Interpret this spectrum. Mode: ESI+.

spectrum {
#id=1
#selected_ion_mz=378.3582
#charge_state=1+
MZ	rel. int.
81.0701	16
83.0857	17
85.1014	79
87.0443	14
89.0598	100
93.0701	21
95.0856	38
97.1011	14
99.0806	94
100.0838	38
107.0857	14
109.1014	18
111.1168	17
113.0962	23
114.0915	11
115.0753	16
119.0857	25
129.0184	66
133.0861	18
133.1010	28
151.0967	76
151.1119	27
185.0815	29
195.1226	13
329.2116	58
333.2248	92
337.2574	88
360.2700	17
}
Ion C21H48NO4+, likely [M+NH4]+ of C21H44O4; structure open. Eluted at 671 s.
Peak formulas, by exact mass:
151.1119 = C10H15O+
151.0967 = C6H15O4+
133.1010 = C10H13+
119.0857 = C9H11+
115.0753 = C6H11O2+
113.0962 = C7H13O+
111.1168 = C8H15+
109.1014 = C8H13+
107.0857 = C8H11+
99.0806 = C6H11O+
97.1011 = C7H13+
95.0856 = C7H11+
93.0701 = C7H9+
87.0443 = C4H7O2+
85.1014 = C6H13+
83.0857 = C6H11+
81.0701 = C6H9+
Candidates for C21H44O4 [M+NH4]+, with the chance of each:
2-[2-(2-pentadecoxyethoxy)ethoxy]ethanol, CCCCCCCCCCCCCCCOCCOCCOCCO: 0.27
something else: 0.73

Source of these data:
Source given for the study: environmental samples
Instrument: Q Exactive
Study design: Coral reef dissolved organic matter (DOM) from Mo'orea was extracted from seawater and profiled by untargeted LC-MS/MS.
Setting: coral reef, Mo'orea
Material: seawater DOM (PPL extract)
Method: Q Exactive LC-MS/MS, PPL extract
Project: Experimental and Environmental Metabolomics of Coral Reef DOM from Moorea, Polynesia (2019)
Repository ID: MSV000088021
